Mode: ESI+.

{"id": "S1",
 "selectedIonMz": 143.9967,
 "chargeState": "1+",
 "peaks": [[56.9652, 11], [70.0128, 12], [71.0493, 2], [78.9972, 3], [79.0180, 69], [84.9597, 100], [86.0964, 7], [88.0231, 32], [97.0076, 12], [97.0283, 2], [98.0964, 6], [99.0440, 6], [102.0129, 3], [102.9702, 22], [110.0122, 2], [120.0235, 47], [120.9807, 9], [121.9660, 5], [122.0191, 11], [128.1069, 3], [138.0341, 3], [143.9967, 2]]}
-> Reads as inorganic or metal-containing ion. This scan alone may not settle the call. Estimated probability 0.78. Observed at 4.1 min.

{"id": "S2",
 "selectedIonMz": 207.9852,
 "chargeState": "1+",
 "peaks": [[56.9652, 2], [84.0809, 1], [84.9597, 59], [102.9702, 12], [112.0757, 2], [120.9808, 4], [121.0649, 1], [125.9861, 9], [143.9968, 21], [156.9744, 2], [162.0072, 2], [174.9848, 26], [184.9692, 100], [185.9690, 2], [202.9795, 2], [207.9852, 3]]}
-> Reads as inorganic or metal-containing ion. Estimated probability 0.80. Observed at 4.1 min.

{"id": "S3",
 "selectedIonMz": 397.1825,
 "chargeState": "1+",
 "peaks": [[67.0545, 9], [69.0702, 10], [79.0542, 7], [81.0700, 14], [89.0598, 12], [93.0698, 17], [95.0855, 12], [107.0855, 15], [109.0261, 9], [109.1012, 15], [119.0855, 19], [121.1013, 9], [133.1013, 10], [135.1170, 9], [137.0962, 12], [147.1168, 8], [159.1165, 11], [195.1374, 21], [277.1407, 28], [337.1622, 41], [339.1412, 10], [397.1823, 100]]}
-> Precursor loses C2H4O2 to 337.1622. Small ions: 159.1165 C12H15+, 147.1168 C11H15+, 137.0962 C9H13O+, 135.1170 C10H15+, 121.1013 C9H13+, 119.0855 C9H11+, 109.1012 C8H13+, 107.0855 C8H11+, 95.0855 C7H11+, 93.0698 C7H9+, 89.0598 C4H9O2+, 81.0700 C6H9+, 79.0542 C6H7+, 69.0702 C5H9+, 67.0545 C5H7+. Often a marker: 89.0598 (polyethylene glycol unit); isomers are possible. Formula: undetermined. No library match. Observed at 4.1 min.

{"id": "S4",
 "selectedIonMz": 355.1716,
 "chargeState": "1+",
 "peaks": [[67.0546, 4, "C5H7+"], [69.0703, 4, "C5H9+"], [71.0494, 87, "C4H7O+"], [79.0544, 7, "C6H7+"], [81.0700, 7, "C6H9+"], [83.0857, 3], [93.0699, 12, "C7H9+"], [95.0854, 5, "C7H11+"], [97.0648, 6, "C6H9O+"], [107.0855, 12, "C8H11+"], [109.1011, 12, "C8H13+"], [133.1011, 3], [135.1168, 18, "C10H15+"], [153.1275, 14, "C10H17O+"], [159.1165, 3], [175.1094, 5, "C10H16NaO+"], [213.1481, 7, "C12H21O3+"], [235.1305, 15, "C12H20NaO3+"], [294.1391, 4], [295.1510, 44, "C14H24NaO5+ (C2H4O2 lost)"], [296.1545, 3], [355.1728, 100, "precursor"]]}
-> Ion C16H28NaO7+, likely [M+Na]+ of C16H28O7; structure open. Estimated probability 0.82. Observed at 4.2 min.

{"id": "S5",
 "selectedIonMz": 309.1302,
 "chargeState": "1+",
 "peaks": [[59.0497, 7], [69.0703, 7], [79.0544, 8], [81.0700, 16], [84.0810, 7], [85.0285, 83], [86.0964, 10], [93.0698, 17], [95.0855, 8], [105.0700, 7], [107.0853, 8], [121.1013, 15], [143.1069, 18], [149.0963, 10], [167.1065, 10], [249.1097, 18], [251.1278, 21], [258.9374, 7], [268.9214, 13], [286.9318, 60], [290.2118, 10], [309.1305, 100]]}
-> Precursor loses C2H4O2 to 249.1097. Small ions: 149.0963 C10H13O+, 143.1069 C8H15O2+, 121.1013 C9H13+, 107.0853 C8H11+, 105.0700 C8H9+, 95.0855 C7H11+, 93.0698 C7H9+, 86.0964 C5H12N+, 85.0285 C4H5O2+, 84.0810 C5H10N+, 81.0700 C6H9+, 79.0544 C6H7+, 69.0703 C5H9+, 59.0497 C3H7O+. Formula: undetermined. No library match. Observed at 4.2 min.

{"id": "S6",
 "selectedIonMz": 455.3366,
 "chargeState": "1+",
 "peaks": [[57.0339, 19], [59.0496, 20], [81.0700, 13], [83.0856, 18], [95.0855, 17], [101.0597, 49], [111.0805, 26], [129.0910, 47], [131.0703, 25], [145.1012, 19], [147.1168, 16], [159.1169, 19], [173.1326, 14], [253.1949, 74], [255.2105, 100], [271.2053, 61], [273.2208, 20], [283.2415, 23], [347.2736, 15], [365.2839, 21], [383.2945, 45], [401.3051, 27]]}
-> Precursor loses 3 H2O to 401.3051. Candidate ion formulas, none certain: C26H47O6+ (score 0.62, explains 64%). If right, neutral C26H46O6, [M+H]+. Under C26H47O6+: fragment formulas: 401.3051 C26H41O3+, 383.2945 C26H39O2+, 365.2839 C26H37O+, 173.1326 C13H17+, 159.1169 C12H15+, 147.1168 C11H15+, 145.1012 C11H13+, 131.0703 C6H11O3+, 129.0910 C7H13O2+, 111.0805 C7H11O+, 101.0597 C5H9O2+, 95.0855 C7H11+, 83.0856 C6H11+, 81.0700 C6H9+, 59.0496 C3H7O+, 57.0339 C3H5O+. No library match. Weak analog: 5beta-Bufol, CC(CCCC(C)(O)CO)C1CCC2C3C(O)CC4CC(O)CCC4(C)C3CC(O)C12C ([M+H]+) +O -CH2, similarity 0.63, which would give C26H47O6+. Observed at 4.2 min.

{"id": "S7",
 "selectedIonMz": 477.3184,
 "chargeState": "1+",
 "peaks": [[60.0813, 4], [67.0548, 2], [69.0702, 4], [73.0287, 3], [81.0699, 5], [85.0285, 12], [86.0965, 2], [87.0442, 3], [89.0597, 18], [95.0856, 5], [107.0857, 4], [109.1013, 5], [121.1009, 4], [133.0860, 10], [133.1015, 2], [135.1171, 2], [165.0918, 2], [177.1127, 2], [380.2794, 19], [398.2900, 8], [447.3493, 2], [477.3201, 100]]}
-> Small ions: 135.1171 C10H15+, 121.1009 C9H13+, 109.1013 C8H13+, 107.0857 C8H11+, 95.0856 C7H11+, 89.0597 C4H9O2+, 87.0442 C4H7O2+, 86.0965 C5H12N+, 85.0285 C4H5O2+, 81.0699 C6H9+, 73.0287 C3H5O2+, 69.0702 C5H9+, 67.0548 C5H7+, 60.0813 C3H10N+. Often a marker: 89.0597 (polyethylene glycol unit), 85.0285 (the acylcarnitine marker); isomers are possible. Formula: undetermined. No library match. Observed at 4.2 min.

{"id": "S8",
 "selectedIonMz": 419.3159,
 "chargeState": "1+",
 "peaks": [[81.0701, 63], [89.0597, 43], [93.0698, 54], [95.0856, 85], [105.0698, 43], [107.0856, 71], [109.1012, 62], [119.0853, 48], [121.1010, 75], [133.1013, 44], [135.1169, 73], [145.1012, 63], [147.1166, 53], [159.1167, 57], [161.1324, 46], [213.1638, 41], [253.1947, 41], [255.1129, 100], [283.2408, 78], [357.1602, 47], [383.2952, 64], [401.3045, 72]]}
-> Precursor loses H2O to 401.3045, 2 H2O to 383.2952. Small ions: 161.1324 C12H17+, 159.1167 C12H15+, 147.1166 C11H15+, 145.1012 C11H13+, 135.1169 C10H15+, 121.1010 C9H13+, 119.0853 C9H11+, 109.1012 C8H13+, 107.0856 C8H11+, 105.0698 C8H9+, 95.0856 C7H11+, 93.0698 C7H9+, 89.0597 C4H9O2+, 81.0701 C6H9+. Often a marker: 89.0597 (polyethylene glycol unit); isomers are possible. Formula: undetermined. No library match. Observed at 4.3 min.

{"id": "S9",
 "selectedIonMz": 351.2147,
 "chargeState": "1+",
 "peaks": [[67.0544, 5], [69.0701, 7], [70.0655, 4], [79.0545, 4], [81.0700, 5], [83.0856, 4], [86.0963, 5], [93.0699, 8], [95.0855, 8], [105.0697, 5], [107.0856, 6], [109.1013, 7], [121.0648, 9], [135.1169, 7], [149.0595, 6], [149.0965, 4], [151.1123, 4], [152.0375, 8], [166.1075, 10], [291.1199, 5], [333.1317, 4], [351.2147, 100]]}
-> Small ions: 151.1123 C10H15O+, 149.0965 C10H13O+, 135.1169 C10H15+, 121.0648 C8H9O+, 109.1013 C8H13+, 107.0856 C8H11+, 105.0697 C8H9+, 95.0855 C7H11+, 93.0699 C7H9+, 86.0963 C5H12N+, 83.0856 C6H11+, 81.0700 C6H9+, 79.0545 C6H7+, 70.0655 C4H8N+, 69.0701 C5H9+, 67.0544 C5H7+. Often a marker: 86.0963 (leucine or isoleucine immonium), 70.0655 (proline immonium); isomers are possible. Formula: undetermined. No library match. Observed at 4.3 min.

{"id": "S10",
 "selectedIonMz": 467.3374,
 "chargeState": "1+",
 "peaks": [[81.0701, 36, "C6H9+"], [85.0285, 77, "C4H5O2+"], [89.0597, 44], [95.0856, 34, "C7H11+"], [107.0856, 28, "C8H11+"], [109.1012, 31, "C8H13+"], [119.0855, 23, "C9H11+"], [143.1067, 27, "C8H15O2+"], [145.1011, 24, "C11H13+"], [159.1169, 25, "C12H15+"], [251.1790, 44, "C19H23+"], [253.1950, 36, "C19H25+"], [269.1897, 100], [271.2055, 35], [279.2101, 24], [297.2203, 26], [309.2212, 37], [369.2428, 55, "C24H33O3+ (C3H14O3 lost)"], [377.2843, 40, "C27H37O+ (H10O5 lost)"], [388.3057, 76], [395.2950, 43, "C27H39O2+ (H8O4 lost)"], [413.3056, 30, "C27H41O3+ (3 H2O lost)"]]}
-> Ion C27H47O6+, likely [M+H]+ of C27H46O6; structure open. Class: Steroids and steroid derivatives. Estimated probability 0.84. Observed at 4.3 min.

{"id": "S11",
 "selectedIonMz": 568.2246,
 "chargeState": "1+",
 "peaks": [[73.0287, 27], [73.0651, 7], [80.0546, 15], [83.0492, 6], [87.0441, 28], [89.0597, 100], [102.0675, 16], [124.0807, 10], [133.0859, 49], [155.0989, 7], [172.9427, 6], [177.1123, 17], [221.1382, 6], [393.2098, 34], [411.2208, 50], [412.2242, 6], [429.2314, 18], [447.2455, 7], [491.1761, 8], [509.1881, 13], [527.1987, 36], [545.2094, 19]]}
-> Small ions: 89.0597 C4H9O2+, 87.0441 C4H7O2+, 83.0492 C5H7O+, 73.0651 C4H9O+, 73.0287 C3H5O2+. Often a marker: 89.0597 (polyethylene glycol unit); isomers are possible. Formula: undetermined. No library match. Observed at 4.3 min.

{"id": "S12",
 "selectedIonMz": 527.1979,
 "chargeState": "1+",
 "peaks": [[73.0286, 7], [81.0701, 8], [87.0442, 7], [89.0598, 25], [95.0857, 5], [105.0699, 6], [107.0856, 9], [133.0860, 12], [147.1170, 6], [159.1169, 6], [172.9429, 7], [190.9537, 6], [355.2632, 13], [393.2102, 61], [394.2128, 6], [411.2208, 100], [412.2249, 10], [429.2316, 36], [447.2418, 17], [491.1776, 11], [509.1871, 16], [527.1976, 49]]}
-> Precursor loses H2O to 509.1871, 2 H2O to 491.1776, SO3 to 447.2418. Small ions: 159.1169 C12H15+, 147.1170 C11H15+, 107.0856 C8H11+, 105.0699 C8H9+, 95.0857 C7H11+, 89.0598 C4H9O2+, 87.0442 C4H7O2+, 81.0701 C6H9+, 73.0286 C3H5O2+. Often a marker: 89.0598 (polyethylene glycol unit); isomers are possible. Formula: undetermined. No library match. Observed at 4.3 min.

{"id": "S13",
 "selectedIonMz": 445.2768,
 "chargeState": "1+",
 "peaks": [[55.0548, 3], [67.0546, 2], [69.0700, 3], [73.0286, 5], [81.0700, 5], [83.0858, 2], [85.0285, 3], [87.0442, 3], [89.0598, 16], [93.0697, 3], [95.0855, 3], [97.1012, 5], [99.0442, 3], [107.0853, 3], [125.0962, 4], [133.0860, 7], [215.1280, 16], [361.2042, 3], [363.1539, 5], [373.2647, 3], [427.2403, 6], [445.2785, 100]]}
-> Small ions: 125.0962 C8H13O+, 107.0853 C8H11+, 99.0442 C5H7O2+, 97.1012 C7H13+, 95.0855 C7H11+, 93.0697 C7H9+, 89.0598 C4H9O2+, 87.0442 C4H7O2+, 85.0285 C4H5O2+, 83.0858 C6H11+, 81.0700 C6H9+, 73.0286 C3H5O2+, 69.0700 C5H9+, 67.0546 C5H7+, 55.0548 C4H7+. Often a marker: 89.0598 (polyethylene glycol unit); isomers are possible. Formula: undetermined. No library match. Observed at 4.3 min.

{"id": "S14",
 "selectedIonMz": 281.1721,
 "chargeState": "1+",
 "peaks": [[56.9653, 6], [60.0812, 10], [67.0546, 8, "C5H7+"], [69.0702, 9, "C5H9+"], [79.0543, 9, "C6H7+"], [81.0700, 17, "C6H9+"], [85.0285, 46, "C4H5O2+"], [93.0699, 13, "C7H9+"], [95.0855, 13, "C7H11+"], [107.0855, 8, "C8H11+"], [109.1013, 7, "C8H13+"], [121.1012, 9, "C9H13+"], [135.1168, 6, "C10H15+"], [171.1169, 7, "C13H15+"], [221.1526, 21, "C14H21O2+ (H5NaO2 lost)"], [234.9515, 55], [243.1323, 6], [252.1373, 7], [253.1950, 20], [257.9674, 41], [261.1425, 10], [281.1719, 100, "precursor"]]}
-> Ion C14H26NaO4+, likely [M+Na]+ of C14H26O4; structure open. This scan alone may not settle the call. Estimated probability 0.83. Observed at 4.3 min.

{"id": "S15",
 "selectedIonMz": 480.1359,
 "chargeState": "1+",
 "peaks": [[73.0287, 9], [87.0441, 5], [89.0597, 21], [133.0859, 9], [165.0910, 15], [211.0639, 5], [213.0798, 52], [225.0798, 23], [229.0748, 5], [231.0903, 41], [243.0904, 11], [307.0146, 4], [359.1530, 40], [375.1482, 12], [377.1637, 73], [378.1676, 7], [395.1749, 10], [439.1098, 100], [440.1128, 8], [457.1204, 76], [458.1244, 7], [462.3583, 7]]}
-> Small ions: 89.0597 C4H9O2+, 87.0441 C4H7O2+, 73.0287 C3H5O2+. Often a marker: 89.0597 (polyethylene glycol unit); isomers are possible. Formula: undetermined. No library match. Observed at 4.3 min.

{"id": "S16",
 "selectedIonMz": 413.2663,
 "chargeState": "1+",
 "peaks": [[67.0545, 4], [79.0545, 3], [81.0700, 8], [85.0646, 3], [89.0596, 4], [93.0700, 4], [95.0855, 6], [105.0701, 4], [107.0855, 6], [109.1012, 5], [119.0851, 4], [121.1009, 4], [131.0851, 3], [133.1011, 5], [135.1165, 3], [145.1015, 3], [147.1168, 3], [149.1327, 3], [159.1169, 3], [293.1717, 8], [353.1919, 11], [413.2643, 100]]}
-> Small ions: 159.1169 C12H15+, 149.1327 C11H17+, 147.1168 C11H15+, 145.1015 C11H13+, 135.1165 C10H15+, 131.0851 C10H11+, 121.1009 C9H13+, 119.0851 C9H11+, 109.1012 C8H13+, 107.0855 C8H11+, 105.0701 C8H9+, 95.0855 C7H11+, 93.0700 C7H9+, 89.0596 C4H9O2+, 85.0646 C5H9O+, 81.0700 C6H9+, 79.0545 C6H7+, 67.0545 C5H7+. Often a marker: 89.0596 (polyethylene glycol unit); isomers are possible. Formula: undetermined. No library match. Observed at 4.3 min.

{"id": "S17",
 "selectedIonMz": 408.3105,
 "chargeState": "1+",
 "peaks": [[81.0700, 10, "C6H9+"], [95.0854, 8, "C7H11+"], [105.0699, 7, "C8H9+"], [107.0855, 10, "C8H11+"], [109.1012, 8, "C8H13+"], [119.0854, 7, "C9H11+"], [121.1011, 6, "C9H13+"], [133.1010, 11], [145.1012, 8, "C11H13+"], [147.1170, 9, "C11H15+"], [159.1170, 11, "C12H15+"], [161.1327, 6, "C12H17+"], [199.1478, 8, "C15H19+"], [213.1638, 12, "C16H21+"], [325.2521, 11, "C23H33O+ (CH9NO3 lost)"], [337.2520, 7, "C24H33O+ (H9NO3 lost)"], [353.2470, 7], [355.2632, 100, "C24H35O2+ (2 H2O + NH3 lost)"], [356.2664, 7], [371.2577, 15], [372.2614, 8], [373.2743, 10, "C24H37O3+ (H2O + NH3 lost)"]]}
-> [M+NH4]+ of C24H38O4; a weak lead is 7alpha-hydroxy-3-oxo-5beta-cholan-24-oate, CC(CCC(=O)O)C1CCC2C3C(O)CC4CC(=O)CCC4(C)C3CCC12C or something close to it. Estimated probability 0.66. Observed at 4.3 min.
Structure candidates for C24H38O4 [M+NH4]+, most likely first: Apocholic acid, CC(CCC(=O)O)C1CCC2=C3CCC4CC(O)CCC4(C)C3CC(O)C21C, p=0.30; 7alpha-hydroxy-3-oxo-5beta-cholan-24-oate, CC(CCC(=O)O)C1CCC2C3C(O)CC4CC(=O)CCC4(C)C3CCC12C, p=0.12; not listed, p=0.58

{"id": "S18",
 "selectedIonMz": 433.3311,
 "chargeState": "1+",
 "peaks": [[81.0700, 38, "C6H9+"], [89.0597, 100], [95.0854, 28, "C7H11+"], [107.0855, 25, "C8H11+"], [109.1013, 32, "C8H13+"], [119.0855, 24, "C9H11+"], [121.1009, 24, "C9H13+"], [133.0860, 60], [133.1010, 25], [135.0805, 30, "C9H11O+"], [135.1167, 22, "C10H15+"], [145.1012, 24, "C11H13+"], [147.1165, 27, "C11H15+"], [159.1169, 36, "C12H15+"], [253.1949, 60], [255.2107, 69, "C19H27+"], [271.2049, 33, "C19H27O+"], [281.2265, 24], [293.2264, 28], [311.2368, 33], [379.3001, 53, "C27H39O+ (3 H2O lost)"], [397.3127, 44]]}
-> [M+H]+ of C27H44O4; a weak lead is Calcitetrol, C=C1C(=CC=C2CCCC3(C)C2CCC3C(C)CCC(O)C(C)(C)O)CC(O)CC1O or something close to it. Estimated probability 0.51. Observed at 4.3 min.
Structure candidates for C27H44O4 [M+H]+, most likely first: Calcitetrol, C=C1C(=CC=C2CCCC3(C)C2CCC3C(C)CCC(O)C(C)(C)O)CC(O)CC1O, p=0.19; C=C1CCC(O)CC1=CC=C1CCCC2(C)C1CCC2C(C)C(O)CC(O)C(C)(C)O, p=0.12; 20S,23,24-trihydroxycholecalciferol, C=C1CCC(O)CC1=CC=C1CCCC2(C)C1CCC2C(C)(O)CC(O)C(O)C(C)C, p=0.08; CC(C(O)CC(=O)C(C)(C)O)C1CCC2C3CC=C4CC(O)CCC4(C)C3CCC12C, p=0.04; C=C(C)C(O)CC(O)C(C)C1CCC2C3CC4OC45CC(O)CCC5(C)C3CCC12C (in silico), p=0.03; not listed, p=0.54

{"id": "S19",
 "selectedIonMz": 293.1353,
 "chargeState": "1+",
 "peaks": [[60.0449, 3], [67.0546, 3], [71.0495, 4, "C4H7O+"], [79.0544, 5, "C6H7+"], [81.0701, 11, "C6H9+"], [85.0285, 4, "C4H5O2+"], [85.0649, 4], [93.0699, 10, "C7H9+"], [95.0491, 4], [95.0855, 5, "C7H11+"], [105.0700, 2], [107.0855, 11, "C8H11+"], [109.1012, 5, "C8H13+"], [133.1012, 5], [151.1118, 26, "C10H15O+"], [173.0939, 5, "C10H14NaO+"], [211.1329, 15, "C12H19O3+ (C2H3NaO2 lost)"], [232.1225, 2], [233.1149, 100, "C12H18NaO3+ (C2H4O2 lost)"], [234.1181, 5], [241.1277, 3], [293.1358, 99, "precursor"]]}
-> Ion formula probably C14H22NaO5+. Estimated probability 0.69. Observed at 4.4 min.

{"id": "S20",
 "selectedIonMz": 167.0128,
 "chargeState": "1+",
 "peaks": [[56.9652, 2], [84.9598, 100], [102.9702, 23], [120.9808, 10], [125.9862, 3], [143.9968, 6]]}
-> Reads as inorganic or metal-containing ion. Estimated probability 0.80. Observed at 4.4 min.

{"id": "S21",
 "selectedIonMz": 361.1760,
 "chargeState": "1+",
 "peaks": [[55.0184, 3], [81.0700, 2], [93.0699, 2], [95.0855, 2], [210.0918, 2], [213.1019, 4], [226.0736, 11, "C13H10N2O2+•"], [227.0811, 2], [227.1179, 4], [229.0971, 12, "C13H13N2O2+"], [238.0865, 2], [240.0892, 7], [241.0971, 61, "C14H13N2O2+"], [242.1001, 4], [255.1126, 46, "C15H15N2O2+"], [256.1160, 3], [266.0799, 3], [268.0837, 4], [283.1073, 100, "C16H15N2O3+ (C3H10O2 lost)"], [284.1107, 8], [315.1332, 12, "C17H19N2O4+ (C2H6O lost)"], [329.1492, 13, "C18H21N2O4+ (CH4O lost)"]]}
-> Ion C19H25N2O5+, likely [M+H]+ of C19H24N2O5; structure open. Estimated probability 0.90. Observed at 4.4 min.

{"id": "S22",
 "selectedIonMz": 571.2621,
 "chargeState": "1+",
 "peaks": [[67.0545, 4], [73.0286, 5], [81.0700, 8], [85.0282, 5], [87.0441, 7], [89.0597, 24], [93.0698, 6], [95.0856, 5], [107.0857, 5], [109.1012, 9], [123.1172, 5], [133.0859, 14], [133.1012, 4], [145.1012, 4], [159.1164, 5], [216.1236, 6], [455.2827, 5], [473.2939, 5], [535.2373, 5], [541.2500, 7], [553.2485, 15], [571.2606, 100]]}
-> Small ions: 159.1164 C12H15+, 145.1012 C11H13+, 123.1172 C9H15+, 109.1012 C8H13+, 107.0857 C8H11+, 95.0856 C7H11+, 93.0698 C7H9+, 89.0597 C4H9O2+, 87.0441 C4H7O2+, 85.0282 C4H5O2+, 81.0700 C6H9+, 73.0286 C3H5O2+, 67.0545 C5H7+. Often a marker: 89.0597 (polyethylene glycol unit); isomers are possible. Formula: undetermined. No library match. Observed at 4.4 min.

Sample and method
Species: Homo sapiens
Acquired on: Q Exactive
Study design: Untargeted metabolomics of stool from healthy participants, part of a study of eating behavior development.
Sample metadata: method: C18 RP-UHPLC, Q Exactive, positive mode; extract: ethanol-water (9:1); clinical group: healthy; material: stool
Study: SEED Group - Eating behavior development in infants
Keywords: Metabolomics
Repository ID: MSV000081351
